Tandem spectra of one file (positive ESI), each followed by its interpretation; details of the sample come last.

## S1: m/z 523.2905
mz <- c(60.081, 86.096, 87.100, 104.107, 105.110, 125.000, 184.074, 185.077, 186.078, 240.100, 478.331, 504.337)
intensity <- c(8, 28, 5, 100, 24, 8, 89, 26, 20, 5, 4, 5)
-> By mass alone: 104.107 C5H14NO+, 86.096 C5H12N+, 60.081 C3H10N+. Possible markers: 104.107 (choline). RT = 3.6 min

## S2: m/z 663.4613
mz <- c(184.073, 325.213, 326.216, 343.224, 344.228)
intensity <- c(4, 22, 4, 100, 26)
assignment <- c(NA, "C20H30NaO2+", NA, "C20H32NaO3+", NA)
-> Tentatively the lipid FA 20:4;O (C20H32O3, [2M+Na]+). This ion alone may not settle the call. RT = 4.0 min

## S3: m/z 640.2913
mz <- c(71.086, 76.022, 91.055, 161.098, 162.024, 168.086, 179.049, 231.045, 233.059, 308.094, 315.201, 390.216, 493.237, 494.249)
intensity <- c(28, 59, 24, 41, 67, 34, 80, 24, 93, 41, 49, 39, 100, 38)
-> By mass alone: 91.055 C7H7+, 71.086 C5H11+. Possible markers: 91.055 (benzyl or tropylium). RT = 2.6 min

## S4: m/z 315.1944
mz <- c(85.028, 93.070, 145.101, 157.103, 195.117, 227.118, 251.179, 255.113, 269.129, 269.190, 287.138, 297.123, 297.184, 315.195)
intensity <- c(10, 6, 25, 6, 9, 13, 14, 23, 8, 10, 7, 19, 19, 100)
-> Ion formula C20H27O3+; adduct and structure open. RT = 2.6 min

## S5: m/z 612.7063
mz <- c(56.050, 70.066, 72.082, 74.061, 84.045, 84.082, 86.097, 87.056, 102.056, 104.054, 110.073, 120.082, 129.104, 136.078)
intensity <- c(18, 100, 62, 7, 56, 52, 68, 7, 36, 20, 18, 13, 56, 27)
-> By mass alone: 87.056 C3H7N2O+, 86.097 C5H12N+, 84.082 C5H10N+, 84.045 C4H6NO+, 74.061 C3H8NO+, 72.082 C4H10N+, 70.066 C4H8N+, 56.050 C3H6N+. Possible markers: 86.097 (leucine or isoleucine immonium), 84.082 (lysine or pipecolate immonium), 84.045 (glutamate or glutamine fragment). RT = 2.7 min

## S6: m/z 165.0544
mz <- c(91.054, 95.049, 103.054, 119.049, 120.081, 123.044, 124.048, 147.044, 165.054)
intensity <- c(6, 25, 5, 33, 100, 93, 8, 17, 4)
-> Precursor loses H2O to 147.044, C2H2O to 123.044, CH2O2 to 119.049. By mass alone: 103.054 C8H7+, 91.054 C7H7+. RT = 0.4 min

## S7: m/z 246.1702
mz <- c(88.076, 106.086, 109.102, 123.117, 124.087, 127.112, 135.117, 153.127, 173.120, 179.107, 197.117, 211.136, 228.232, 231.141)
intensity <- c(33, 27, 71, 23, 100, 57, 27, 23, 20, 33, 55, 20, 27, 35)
assignment <- c(NA, NA, NA, "C9H15+", NA, "C8H15O+", "C10H15+", "C10H17O+ (loss of C2H7NO3)", "C12H15N+•", "C11H15O2+ (loss of CH9NO2)", "C11H17O3+ (loss of CH7NO)", NA, NA, NA)
-> Ion formula C12H24NO4+; adduct and structure open. This ion alone may not settle the call. RT = 2.5 min

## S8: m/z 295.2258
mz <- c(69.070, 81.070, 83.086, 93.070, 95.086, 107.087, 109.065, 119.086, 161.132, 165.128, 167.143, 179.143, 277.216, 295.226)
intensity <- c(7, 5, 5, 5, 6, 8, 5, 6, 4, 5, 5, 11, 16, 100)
assignment <- c("C5H9+", "C6H9+", "C6H11+", "C7H9+", "C7H11+", NA, "C7H9O+", "C9H11+", "C12H17+", "C11H17O+", "C11H19O+", "C12H19O+", "C18H29O2+ (loss of H2O)", "precursor")
-> C18H31O3+; most likely C18H30O3 as [M+H]+. No structure assigned. RT = 4.7 min.
Ranked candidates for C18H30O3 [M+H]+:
- 3,4-Dimethyl-5-pentyl-2-furanheptanoic acid, CCCCCc1oc(CCCCCCC(=O)O)c(C)c1C 25%
- 8-(5-hexylfuran-2-yl)octanoic acid, CCCCCCc1ccc(CCCCCCCC(=O)O)o1 5%
- something else 70%

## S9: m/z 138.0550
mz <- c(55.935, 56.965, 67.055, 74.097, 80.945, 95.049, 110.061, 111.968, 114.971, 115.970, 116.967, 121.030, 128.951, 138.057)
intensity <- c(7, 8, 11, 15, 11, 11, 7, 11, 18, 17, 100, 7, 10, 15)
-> Tentative composition C7H8NO2+. The call may need more than this one scan. Much of the strong signal is not assigned to this ion. RT = 1.4 min

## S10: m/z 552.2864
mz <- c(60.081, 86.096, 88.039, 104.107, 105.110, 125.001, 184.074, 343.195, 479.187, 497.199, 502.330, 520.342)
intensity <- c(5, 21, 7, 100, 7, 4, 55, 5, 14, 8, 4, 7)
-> By mass alone: 104.107 C5H14NO+, 88.039 C3H6NO2+, 86.096 C5H12N+. Possible markers: 104.107 (choline). RT = 3.4 min

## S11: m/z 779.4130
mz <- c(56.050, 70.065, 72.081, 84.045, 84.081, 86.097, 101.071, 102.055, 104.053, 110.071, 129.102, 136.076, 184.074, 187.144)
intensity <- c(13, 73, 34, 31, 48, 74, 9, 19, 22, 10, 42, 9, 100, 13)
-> By mass alone: 102.055 C4H8NO2+, 101.071 C4H9N2O+, 86.097 C5H12N+, 84.081 C5H10N+, 84.045 C4H6NO+, 72.081 C4H10N+, 70.065 C4H8N+, 56.050 C3H6N+. Possible markers: 84.081 (lysine or pipecolate immonium), 84.045 (glutamate or glutamine fragment), 70.065 (proline immonium). RT = 2.9 min

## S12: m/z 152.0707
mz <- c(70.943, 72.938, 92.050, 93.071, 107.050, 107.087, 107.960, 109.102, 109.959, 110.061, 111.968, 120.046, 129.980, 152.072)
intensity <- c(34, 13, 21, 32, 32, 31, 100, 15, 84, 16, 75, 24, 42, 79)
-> Precursor loses CH4O to 120.046, C2H2O to 110.061, CH3NO to 107.050, C2H4O2 to 92.050. By mass alone: 110.061 C6H8NO+, 107.050 C7H7O+, 93.071 C7H9+, 92.050 C6H6N+. RT = 2.3 min

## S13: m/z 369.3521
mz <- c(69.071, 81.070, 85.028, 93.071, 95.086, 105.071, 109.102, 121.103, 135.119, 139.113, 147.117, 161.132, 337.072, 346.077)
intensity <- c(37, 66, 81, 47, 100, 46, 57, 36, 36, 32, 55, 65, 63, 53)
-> By mass alone: 161.132 C12H17+, 147.117 C11H15+, 109.102 C8H13+, 95.086 C7H11+, 93.071 C7H9+, 85.028 C4H5O2+, 81.070 C6H9+, 69.071 C5H9+. RT = 3.0 min

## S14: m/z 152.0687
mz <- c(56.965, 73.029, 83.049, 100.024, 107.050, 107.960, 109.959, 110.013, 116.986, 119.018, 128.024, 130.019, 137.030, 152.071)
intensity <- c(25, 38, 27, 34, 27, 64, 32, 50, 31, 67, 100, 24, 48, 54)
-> By mass alone: 73.029 C3H5O2+. RT = 0.3 min

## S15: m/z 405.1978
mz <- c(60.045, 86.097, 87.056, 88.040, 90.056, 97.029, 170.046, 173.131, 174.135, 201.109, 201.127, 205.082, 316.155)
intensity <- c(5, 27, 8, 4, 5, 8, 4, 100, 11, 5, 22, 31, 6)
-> C16H29N4O8+; most likely C16H28N4O8 as [M+H]+. No structure assigned. RT = 0.9 min

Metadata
Organism: Mus musculus
Mass spectrometer: Q-Exactive
Study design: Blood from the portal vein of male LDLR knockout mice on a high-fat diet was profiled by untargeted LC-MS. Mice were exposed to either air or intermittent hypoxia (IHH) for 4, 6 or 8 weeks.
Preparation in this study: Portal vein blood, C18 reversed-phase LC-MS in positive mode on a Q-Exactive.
Treatment: air (control)
Method: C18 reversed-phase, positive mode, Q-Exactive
Latitude and longitude as deposited: 32.84 N, 117.26 W
Genotype: LDLR knockout
Material: portal vein blood
Time: 6 weeks
Medium: high-fat diet
Study: Mouse Blood Metabolites
